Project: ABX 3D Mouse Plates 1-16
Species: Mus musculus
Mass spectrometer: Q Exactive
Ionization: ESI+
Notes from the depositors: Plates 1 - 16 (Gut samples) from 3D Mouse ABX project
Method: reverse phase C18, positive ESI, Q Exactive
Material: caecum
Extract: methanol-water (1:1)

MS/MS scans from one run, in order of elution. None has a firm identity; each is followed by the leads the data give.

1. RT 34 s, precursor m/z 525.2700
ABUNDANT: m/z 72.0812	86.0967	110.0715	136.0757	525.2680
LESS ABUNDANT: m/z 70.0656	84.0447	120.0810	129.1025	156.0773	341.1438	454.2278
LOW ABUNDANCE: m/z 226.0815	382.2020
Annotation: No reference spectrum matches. No confident formula. Fragments with one fitting formula: 129.1025 C6H13N2O+, 120.0810 C8H10N+, 110.0715 C5H8N3+, 86.0967 C5H12N+, 84.0447 C4H6NO+, 72.0812 C4H10N+, 70.0656 C4H8N+.

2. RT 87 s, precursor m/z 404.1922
ABUNDANT: m/z 70.0656 [C4H8N+]	72.0811 [C4H10N+]	86.0966 [C5H12N+]	159.0920 [C10H11N2+]	245.0922 [C13H13N2O3+ loss of C6H13N3O2]
LESS ABUNDANT: m/z 84.0811 [C5H10N+]	129.1024 [C6H13N2O+]	262.1204 [C15H18O4+•]
LOW ABUNDANCE: m/z 110.0716 [C5H8N3+]	125.0714 [C6H9N2O+]	144.0812 [C10H10N+]	147.1126 [C6H15N2O2+]	173.1290 [C8H17N2O2+]	187.0870 [C11H11N2O+]
Annotation: C19H26N5O5+; most likely C19H25N5O5 as [M+H]+. No structure assigned. Likely class: Polypeptides. This scan alone may not settle the call.
Chance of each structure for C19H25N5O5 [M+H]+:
  CC(N)C(=O)NC(C)C(=O)NC(Cc1c[nH]c2ccccc12)C(=O)NCC(=O)O (in silico) (10%)
  other (90%)

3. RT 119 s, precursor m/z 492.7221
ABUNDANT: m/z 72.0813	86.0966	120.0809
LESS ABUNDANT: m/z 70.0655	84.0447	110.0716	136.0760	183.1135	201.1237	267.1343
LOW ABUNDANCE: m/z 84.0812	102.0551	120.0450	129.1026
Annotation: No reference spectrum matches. No confident formula. Fragments with one fitting formula: 136.0760 C8H10NO+, 129.1026 C6H13N2O+, 120.0809 C8H10N+, 110.0716 C5H8N3+, 102.0551 C4H8NO2+, 86.0966 C5H12N+, 84.0812 C5H10N+, 84.0447 C4H6NO+, 72.0813 C4H10N+, 70.0655 C4H8N+.

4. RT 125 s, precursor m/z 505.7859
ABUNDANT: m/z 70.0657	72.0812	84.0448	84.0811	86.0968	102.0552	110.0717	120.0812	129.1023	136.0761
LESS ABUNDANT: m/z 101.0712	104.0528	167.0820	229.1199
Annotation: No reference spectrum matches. No confident formula. Fragments with one fitting formula: 167.0820 C8H11N2O2+, 136.0761 C8H10NO+, 129.1023 C6H13N2O+, 120.0812 C8H10N+, 110.0717 C5H8N3+, 102.0552 C4H8NO2+, 101.0712 C4H9N2O+, 86.0968 C5H12N+, 84.0811 C5H10N+, 84.0448 C4H6NO+, 72.0812 C4H10N+, 70.0657 C4H8N+.

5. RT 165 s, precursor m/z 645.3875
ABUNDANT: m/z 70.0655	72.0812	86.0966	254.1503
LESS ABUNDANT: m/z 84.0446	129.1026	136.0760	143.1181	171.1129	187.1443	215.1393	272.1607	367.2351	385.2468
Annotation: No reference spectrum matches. No confident formula. Fragments with one fitting formula: 143.1181 C7H15N2O+, 136.0760 C8H10NO+, 129.1026 C6H13N2O+, 86.0966 C5H12N+, 84.0446 C4H6NO+, 72.0812 C4H10N+, 70.0655 C4H8N+.

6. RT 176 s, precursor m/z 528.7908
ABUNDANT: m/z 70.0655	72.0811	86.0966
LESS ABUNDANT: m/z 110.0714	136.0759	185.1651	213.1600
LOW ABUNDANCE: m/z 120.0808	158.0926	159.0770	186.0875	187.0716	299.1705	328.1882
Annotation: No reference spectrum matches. No confident formula. Fragments with one fitting formula: 159.0770 C6H11N2O3+, 158.0926 C6H12N3O2+, 136.0759 C8H10NO+, 120.0808 C8H10N+, 110.0714 C5H8N3+, 86.0966 C5H12N+, 72.0811 C4H10N+, 70.0655 C4H8N+.

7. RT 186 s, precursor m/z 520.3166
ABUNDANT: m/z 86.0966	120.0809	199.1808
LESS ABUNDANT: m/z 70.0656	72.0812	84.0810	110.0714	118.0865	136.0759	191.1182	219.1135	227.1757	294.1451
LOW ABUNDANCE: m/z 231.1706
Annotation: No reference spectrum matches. Formula candidates: C31H42N3O4+ (score 0.35, explains 97%). Fragments with one fitting formula: 136.0759 C8H10NO+, 120.0809 C8H10N+, 118.0865 C5H12NO2+, 110.0714 C5H8N3+, 86.0966 C5H12N+, 84.0810 C5H10N+, 72.0812 C4H10N+, 70.0656 C4H8N+.

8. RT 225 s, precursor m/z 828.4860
ABUNDANT: m/z 70.0655 [C4H8N+]	86.0966 [C5H12N+]
LESS ABUNDANT: m/z 72.0811 [C4H10N+]	110.0712 [C5H8N3+]	120.0811 [C8H10N+]	129.1026 [C6H13N2O+]	171.1130 [C8H15N2O2+]	185.1282 [C9H17N2O2+]	242.1501 [C11H20N3O3+]	244.0933 [C9H14N3O5+]	286.1392	357.1780	428.2154	541.2971
Annotation: C37H66N9O12+; most likely C37H65N9O12 as [M+H]+. No structure assigned.

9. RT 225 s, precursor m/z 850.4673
ABUNDANT: m/z 70.0655 [C4H8N+]	72.0811 [C4H10N+]	86.0966 [C5H12N+]	110.0714 [C5H8N3+]	120.0807 [C8H10N+]
LESS ABUNDANT: m/z 84.0446 [C4H6NO+]	84.0810 [C5H10N+]	129.1026 [C6H13N2O+]	136.0763 [C8H10NO+]
LOW ABUNDANCE: m/z 101.0713 [C4H9N2O+]	102.0548 [C4H8NO2+]	159.0919 [C10H11N2+]	169.1343 [C9H17N2O+]	201.1246
Annotation: C37H65N9NaO12+; most likely C37H65N9O12 as [M+Na]+. No structure assigned. This ion alone may not settle the call.

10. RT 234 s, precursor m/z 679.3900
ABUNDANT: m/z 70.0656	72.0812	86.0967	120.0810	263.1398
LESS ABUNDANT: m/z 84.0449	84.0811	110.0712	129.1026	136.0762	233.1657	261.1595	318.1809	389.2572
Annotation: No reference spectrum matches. No confident formula. Fragments with one fitting formula: 136.0762 C8H10NO+, 129.1026 C6H13N2O+, 120.0810 C8H10N+, 110.0712 C5H8N3+, 86.0967 C5H12N+, 84.0811 C5H10N+, 84.0449 C4H6NO+, 72.0812 C4H10N+, 70.0656 C4H8N+.

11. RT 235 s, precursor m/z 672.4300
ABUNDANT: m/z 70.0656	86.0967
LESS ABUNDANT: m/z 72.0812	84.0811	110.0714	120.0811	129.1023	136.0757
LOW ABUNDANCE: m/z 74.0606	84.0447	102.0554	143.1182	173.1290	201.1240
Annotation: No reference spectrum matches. No confident formula. Fragments with one fitting formula: 173.1290 C8H17N2O2+, 143.1182 C7H15N2O+, 136.0757 C8H10NO+, 129.1023 C6H13N2O+, 120.0811 C8H10N+, 110.0714 C5H8N3+, 102.0554 C4H8NO2+, 86.0967 C5H12N+, 84.0811 C5H10N+, 84.0447 C4H6NO+, 74.0606 C3H8NO+, 72.0812 C4H10N+, 70.0656 C4H8N+.

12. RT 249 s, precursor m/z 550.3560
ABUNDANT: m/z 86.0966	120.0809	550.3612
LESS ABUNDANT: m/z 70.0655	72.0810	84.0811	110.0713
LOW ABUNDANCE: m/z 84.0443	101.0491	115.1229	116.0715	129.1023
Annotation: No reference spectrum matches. Formula candidates: C23H48N7O8+ (score 0.10, explains 95%). Fragments with one fitting formula: 129.1023 C6H13N2O+, 120.0809 C8H10N+, 116.0715 C5H10NO2+, 115.1229 C6H15N2+, 110.0713 C5H8N3+, 86.0966 C5H12N+, 84.0811 C5H10N+, 84.0443 C4H6NO+, 72.0810 C4H10N+, 70.0655 C4H8N+.

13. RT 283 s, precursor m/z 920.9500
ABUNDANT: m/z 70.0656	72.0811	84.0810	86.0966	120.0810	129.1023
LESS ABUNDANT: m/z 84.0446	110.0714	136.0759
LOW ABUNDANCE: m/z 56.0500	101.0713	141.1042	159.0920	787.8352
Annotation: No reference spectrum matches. No confident formula. Fragments with one fitting formula: 159.0920 C10H11N2+, 136.0759 C8H10NO+, 129.1023 C6H13N2O+, 120.0810 C8H10N+, 110.0714 C5H8N3+, 86.0966 C5H12N+, 84.0810 C5H10N+, 84.0446 C4H6NO+, 72.0811 C4H10N+, 70.0656 C4H8N+, 56.0500 C3H6N+.

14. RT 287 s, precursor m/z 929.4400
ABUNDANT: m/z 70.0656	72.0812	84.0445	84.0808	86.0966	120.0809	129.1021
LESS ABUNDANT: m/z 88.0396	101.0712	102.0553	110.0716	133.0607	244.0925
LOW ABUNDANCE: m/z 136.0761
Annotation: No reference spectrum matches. No confident formula. Fragments with one fitting formula: 136.0761 C8H10NO+, 120.0809 C8H10N+, 110.0716 C5H8N3+, 102.0553 C4H8NO2+, 101.0712 C4H9N2O+, 88.0396 C3H6NO2+, 86.0966 C5H12N+, 84.0808 C5H10N+, 84.0445 C4H6NO+, 72.0812 C4H10N+, 70.0656 C4H8N+.

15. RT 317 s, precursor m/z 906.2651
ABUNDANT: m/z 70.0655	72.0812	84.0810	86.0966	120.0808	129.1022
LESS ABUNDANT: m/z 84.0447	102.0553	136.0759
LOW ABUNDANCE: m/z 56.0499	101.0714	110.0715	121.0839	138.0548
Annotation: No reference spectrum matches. No confident formula. Fragments with one fitting formula: 136.0759 C8H10NO+, 120.0808 C8H10N+, 110.0715 C5H8N3+, 102.0553 C4H8NO2+, 101.0714 C4H9N2O+, 86.0966 C5H12N+, 84.0810 C5H10N+, 84.0447 C4H6NO+, 72.0812 C4H10N+, 70.0655 C4H8N+, 56.0499 C3H6N+.

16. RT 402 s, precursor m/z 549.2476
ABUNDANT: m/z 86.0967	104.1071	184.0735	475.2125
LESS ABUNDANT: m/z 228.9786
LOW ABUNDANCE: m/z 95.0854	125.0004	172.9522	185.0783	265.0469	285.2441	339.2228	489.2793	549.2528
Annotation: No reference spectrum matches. No confident formula. Fragments with one fitting formula: 104.1071 C5H14NO+, 95.0854 C7H11+, 86.0967 C5H12N+.
